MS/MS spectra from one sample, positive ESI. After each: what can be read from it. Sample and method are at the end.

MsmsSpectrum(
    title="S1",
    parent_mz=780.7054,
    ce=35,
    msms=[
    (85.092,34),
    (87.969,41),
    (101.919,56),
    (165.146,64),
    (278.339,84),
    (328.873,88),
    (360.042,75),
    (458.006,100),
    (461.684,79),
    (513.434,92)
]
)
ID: Best ion formula, uncertain: C48H94NO6+. This scan alone may not settle the call. tR 667 s.

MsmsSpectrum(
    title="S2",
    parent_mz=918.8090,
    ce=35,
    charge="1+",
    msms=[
    (93.069,16,"C7H9+"),
    (95.085,30,"C7H11+"),
    (97.101,10,"C7H13+"),
    (107.085,14,"C8H11+"),
    (109.101,15,"C8H13+"),
    (121.101,13,"C9H13+"),
    (135.116,17,"C10H15+"),
    (149.132,8,"C11H17+"),
    (163.148,10,"C12H19+"),
    (243.210,19,"C18H27+"),
    (261.221,54,"C18H29O+"),
    (265.252,9,"C18H33O+"),
    (339.289,14,"C21H39O3+"),
    (341.304,10,"C21H41O3+"),
    (577.519,12,"C37H69O4+"),
    (599.503,77),
    (600.506,8),
    (601.517,69,"C39H69O4+"),
    (602.522,15),
    (603.531,40,"C39H71O4+"),
    (604.538,14,"C39H72O4+•"),
    (605.548,100,"C39H73O4+"),
    (617.512,22,"C39H69O5+"),
    (618.517,27),
    (619.523,48),
    (865.762,20,"C57H101O5+ (loss of 2 H2O + NH3)"),
    (883.771,36,"C57H103O6+ (loss of H2O + NH3)"),
    (918.807,9,"C57H108NO7+ (precursor)")
]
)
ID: Best ion formula, uncertain: C57H108NO7+. tR 668 s.

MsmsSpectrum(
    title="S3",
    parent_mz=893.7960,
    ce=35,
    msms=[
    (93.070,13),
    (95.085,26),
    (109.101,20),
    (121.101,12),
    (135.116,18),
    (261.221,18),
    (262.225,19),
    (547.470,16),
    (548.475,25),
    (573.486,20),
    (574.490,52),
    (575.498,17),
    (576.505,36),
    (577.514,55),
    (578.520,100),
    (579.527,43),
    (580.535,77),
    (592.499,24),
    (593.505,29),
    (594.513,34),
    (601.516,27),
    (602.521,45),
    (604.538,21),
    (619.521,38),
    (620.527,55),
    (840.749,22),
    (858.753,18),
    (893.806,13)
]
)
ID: Best ion formula, uncertain: C55H106NO7+. The selected precursor is its M+1 isotope peak. tR 668 s.

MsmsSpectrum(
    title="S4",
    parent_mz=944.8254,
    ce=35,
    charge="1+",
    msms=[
    (95.085,21,"C7H11+"),
    (105.070,11,"C8H9+"),
    (107.085,10,"C8H11+"),
    (109.101,10,"C8H13+"),
    (121.101,18,"C9H13+"),
    (135.116,13,"C10H15+"),
    (179.142,30,"C12H19O+"),
    (243.210,14,"C18H27+"),
    (261.221,17,"C18H29O+"),
    (277.216,37,"C18H29O2+"),
    (285.222,12),
    (287.237,24,"C20H31O+"),
    (339.289,17,"C21H39O3+"),
    (579.532,12,"C37H71O4+"),
    (599.502,32,"C39H67O4+"),
    (601.518,15,"C39H69O4+"),
    (603.533,58,"C39H71O4+"),
    (605.549,76,"C39H73O4+"),
    (606.552,21),
    (607.556,20),
    (615.498,54,"C39H67O5+"),
    (617.512,100,"C39H69O5+"),
    (622.422,10),
    (625.516,16),
    (627.532,40,"C41H71O4+"),
    (631.566,22,"C41H75O4+"),
    (909.783,65),
    (944.825,28,"C59H110NO7+ (precursor)")
]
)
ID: Best ion formula, uncertain: C59H110NO7+. tR 668 s.

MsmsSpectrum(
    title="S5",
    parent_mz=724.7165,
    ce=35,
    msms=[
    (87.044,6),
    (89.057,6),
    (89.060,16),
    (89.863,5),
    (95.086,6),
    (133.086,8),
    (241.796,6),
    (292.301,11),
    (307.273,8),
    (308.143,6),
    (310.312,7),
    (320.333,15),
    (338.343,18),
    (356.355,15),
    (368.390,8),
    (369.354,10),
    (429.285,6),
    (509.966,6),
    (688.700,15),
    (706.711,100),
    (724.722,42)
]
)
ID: Best ion formula, uncertain: C46H94NO4+. This scan alone may not settle the call. tR 669 s.

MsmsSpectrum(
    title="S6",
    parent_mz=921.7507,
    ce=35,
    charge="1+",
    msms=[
    (95.085,2,"C7H11+"),
    (97.101,1,"C7H13+"),
    (109.101,1,"C8H13+"),
    (121.101,1,"C9H13+"),
    (133.085,1),
    (135.116,1,"C10H15+"),
    (247.242,1,"C18H31+"),
    (265.251,2,"C18H33O+"),
    (317.208,2,"C18H30NaO3+"),
    (319.224,5,"C18H32NaO3+"),
    (321.239,2,"C18H34NaO3+"),
    (339.289,1,"C21H39O3+"),
    (429.373,1,"C29H49O2+"),
    (430.377,1),
    (601.517,2),
    (602.521,4),
    (603.534,8,"C39H71O4+"),
    (604.537,13),
    (605.548,1),
    (606.549,2),
    (625.516,1),
    (630.552,1),
    (637.482,1),
    (639.495,13),
    (641.515,1),
    (868.770,1),
    (886.792,2),
    (921.750,100,"C57H102NaO7+ (precursor)")
]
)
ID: Best ion formula, uncertain: C57H102NaO7+. tR 669 s.

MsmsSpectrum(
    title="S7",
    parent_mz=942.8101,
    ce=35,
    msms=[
    (95.085,12,"C7H11+"),
    (105.070,5,"C8H9+"),
    (109.101,6,"C8H13+"),
    (117.069,8,"C9H9+"),
    (121.101,8,"C9H13+"),
    (131.085,14,"C10H11+"),
    (145.101,6,"C11H13+"),
    (159.116,7,"C12H15+"),
    (183.116,6,"C14H15+"),
    (187.148,6,"C14H19+"),
    (201.163,17,"C15H21+"),
    (257.225,7,"C19H29+"),
    (267.210,15,"C20H27+"),
    (277.215,12,"C18H29O2+"),
    (285.221,49,"C20H29O+"),
    (339.288,8,"C21H39O3+"),
    (341.304,7,"C21H41O3+"),
    (563.537,6,"C37H71O3+"),
    (601.514,6),
    (603.534,12,"C39H71O4+"),
    (605.549,100,"C39H73O4+"),
    (615.498,17,"C39H67O5+"),
    (623.502,15),
    (625.518,19,"C41H69O4+"),
    (627.535,6,"C41H71O4+"),
    (631.565,14,"C41H75O4+"),
    (643.528,24,"C41H71O5+"),
    (907.772,45,"C59H103O6+ (loss of H2O + NH3)")
]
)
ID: Best ion formula, uncertain: C59H108NO7+. tR 669 s.

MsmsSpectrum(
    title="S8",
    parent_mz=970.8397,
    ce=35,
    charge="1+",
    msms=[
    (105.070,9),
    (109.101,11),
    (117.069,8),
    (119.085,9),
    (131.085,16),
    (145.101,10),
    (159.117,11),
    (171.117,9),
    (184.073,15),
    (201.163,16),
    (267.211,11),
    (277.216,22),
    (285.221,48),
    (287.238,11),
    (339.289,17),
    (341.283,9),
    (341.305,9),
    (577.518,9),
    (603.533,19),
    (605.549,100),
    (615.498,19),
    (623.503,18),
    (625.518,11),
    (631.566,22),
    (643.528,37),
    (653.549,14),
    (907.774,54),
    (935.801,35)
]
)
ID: Mass differences fit H2O + NH3 to 935.801. Low-mass fragments fit 171.117 C13H15+, 159.117 C12H15+, 145.101 C11H13+, 131.085 C10H11+, 119.085 C9H11+, 117.069 C9H9+, 109.101 C8H13+, 105.070 C8H9+. No formula scored well. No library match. tR 669 s.

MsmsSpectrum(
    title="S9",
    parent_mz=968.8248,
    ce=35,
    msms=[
    (97.101,16,"C7H13+"),
    (109.101,20,"C8H13+"),
    (109.866,14),
    (117.069,45,"C9H9+"),
    (120.118,13),
    (121.101,24,"C9H13+"),
    (131.068,18),
    (131.085,30,"C10H11+"),
    (133.085,17),
    (143.085,16,"C11H11+"),
    (166.842,18),
    (184.847,23),
    (199.148,30,"C15H19+"),
    (211.148,22,"C16H19+"),
    (283.242,30,"C21H31+"),
    (285.221,29,"C20H29O+"),
    (311.236,58,"C22H31O+"),
    (318.675,22),
    (339.289,38,"C21H39O3+"),
    (510.619,24),
    (603.534,68,"C39H71O4+"),
    (605.549,77,"C39H73O4+"),
    (631.565,89,"C41H75O4+"),
    (649.516,30),
    (651.531,58,"C41H72NaO4+"),
    (776.058,24),
    (852.172,23),
    (933.788,100)
]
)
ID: Best ion formula, uncertain: C59H111NNaO7+. Another ion of the same compound would help confirm this. tR 670 s.

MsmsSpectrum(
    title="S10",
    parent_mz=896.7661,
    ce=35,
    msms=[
    (95.085,57,"C7H11+"),
    (97.101,25,"C7H13+"),
    (107.085,21,"C8H11+"),
    (109.101,68,"C8H13+"),
    (229.143,17,"C12H21O4+"),
    (239.236,18,"C16H31O+"),
    (319.223,41),
    (320.227,21),
    (439.342,47,"C26H47O5+"),
    (465.357,34,"C28H49O5+"),
    (467.373,100,"C28H51O5+"),
    (481.352,16,"C28H49O6+"),
    (493.388,41,"C30H53O5+"),
    (509.383,32,"C30H53O6+"),
    (549.487,78,"C35H65O4+"),
    (565.480,16,"C35H65O5+"),
    (577.517,69,"C37H69O4+"),
    (578.521,47),
    (579.524,53),
    (603.535,17,"C39H71O4+"),
    (604.537,19),
    (605.542,44),
    (613.477,25),
    (614.482,51),
    (639.497,29,"C41H67O5+"),
    (640.498,76),
    (701.294,17),
    (720.612,30,"C44H82NO6+")
]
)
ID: Best ion formula, uncertain: C57H102NO6+. This scan alone may not settle the call. tR 670 s.

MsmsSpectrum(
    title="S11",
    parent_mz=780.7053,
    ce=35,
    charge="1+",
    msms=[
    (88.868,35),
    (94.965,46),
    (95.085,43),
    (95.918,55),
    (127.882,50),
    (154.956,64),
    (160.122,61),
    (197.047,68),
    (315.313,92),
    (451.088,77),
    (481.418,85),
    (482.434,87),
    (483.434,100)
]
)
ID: Best ion formula, uncertain: C48H94NO6+. This scan alone may not settle the call. tR 671 s.

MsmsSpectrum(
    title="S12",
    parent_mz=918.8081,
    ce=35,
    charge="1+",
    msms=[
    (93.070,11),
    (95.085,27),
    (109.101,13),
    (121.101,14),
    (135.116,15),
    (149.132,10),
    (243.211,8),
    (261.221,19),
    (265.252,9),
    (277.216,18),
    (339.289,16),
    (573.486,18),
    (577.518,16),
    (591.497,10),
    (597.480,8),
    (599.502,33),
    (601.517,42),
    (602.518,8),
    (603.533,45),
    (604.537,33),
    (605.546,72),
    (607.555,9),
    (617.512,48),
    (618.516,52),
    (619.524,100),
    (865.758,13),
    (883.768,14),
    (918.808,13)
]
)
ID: Ion formula C57H108NO7+; adduct and structure open. tR 671 s.

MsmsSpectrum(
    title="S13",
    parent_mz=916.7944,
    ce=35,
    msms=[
    (93.069,6,"C7H9+"),
    (95.085,12,"C7H11+"),
    (97.101,3),
    (107.085,4,"C8H11+"),
    (109.101,9,"C8H13+"),
    (121.101,8,"C9H13+"),
    (133.101,3),
    (135.116,7,"C10H15+"),
    (149.132,4),
    (161.132,3),
    (163.148,3),
    (179.143,3),
    (243.210,3),
    (261.221,7,"C18H29O+"),
    (265.252,4,"C18H33O+"),
    (277.216,16,"C18H29O2+"),
    (279.231,9,"C18H31O2+"),
    (339.289,8,"C21H39O3+"),
    (493.388,7,"C30H53O5+"),
    (517.425,3),
    (599.502,13,"C39H67O4+"),
    (601.518,11,"C39H69O4+"),
    (603.533,59,"C39H71O4+"),
    (605.549,11,"C39H73O4+"),
    (615.497,14,"C39H67O5+"),
    (617.513,100,"C39H69O5+"),
    (619.529,5,"C39H71O5+"),
    (881.757,4,"C57H101O6+ (loss of H2O + NH3)")
]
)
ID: Best ion formula, uncertain: C57H106NO7+. tR 671 s.

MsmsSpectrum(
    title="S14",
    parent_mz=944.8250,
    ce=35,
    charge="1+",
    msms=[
    (95.085,19,"C7H11+"),
    (107.085,9,"C8H11+"),
    (109.101,11,"C8H13+"),
    (121.101,12,"C9H13+"),
    (123.116,8,"C9H15+"),
    (133.101,8),
    (135.117,9,"C10H15+"),
    (145.101,8,"C11H13+"),
    (161.132,12,"C12H17+"),
    (171.116,9,"C13H15+"),
    (179.143,13,"C12H19O+"),
    (277.216,87,"C18H29O2+"),
    (285.221,14,"C20H29O+"),
    (286.224,11),
    (287.236,14,"C20H31O+"),
    (339.289,10,"C21H39O3+"),
    (341.305,8,"C21H41O3+"),
    (597.486,8),
    (603.534,42,"C39H71O4+"),
    (605.549,88,"C39H73O4+"),
    (607.554,20),
    (615.497,82,"C39H67O5+"),
    (617.512,100,"C39H69O5+"),
    (625.514,15),
    (627.533,30,"C41H71O4+"),
    (645.542,13,"C41H73O5+"),
    (909.785,45,"C59H105O6+ (loss of H2O + NH3)"),
    (944.822,25,"C59H110NO7+ (precursor)")
]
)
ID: Best ion formula, uncertain: C59H110NO7+. tR 671 s.

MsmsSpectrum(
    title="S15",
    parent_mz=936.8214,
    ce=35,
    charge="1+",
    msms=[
    (95.085,48,"C7H11+"),
    (100.138,20),
    (107.074,34),
    (109.051,23),
    (120.101,23),
    (126.978,23),
    (253.826,35),
    (339.291,40,"C24H37N+•"),
    (538.294,43),
    (603.531,100,"C39H71O4+"),
    (605.549,56,"C39H73O4+"),
    (606.555,71),
    (607.557,55),
    (646.265,39)
]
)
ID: Best ion formula, uncertain: C57H110NO8+. This scan alone may not settle the call. tR 672 s.

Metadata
Organism or sample type: Homo sapiens
Acquired on: Obitrap ID-X Tribrid
Run details: time: 2-10 days (fresh, pre-placement); material: tibial bone; clinical group: deceased body donor; method: reversed-phase C18, positive ESI, lipidomics; decomposition stage: Fresh
Title: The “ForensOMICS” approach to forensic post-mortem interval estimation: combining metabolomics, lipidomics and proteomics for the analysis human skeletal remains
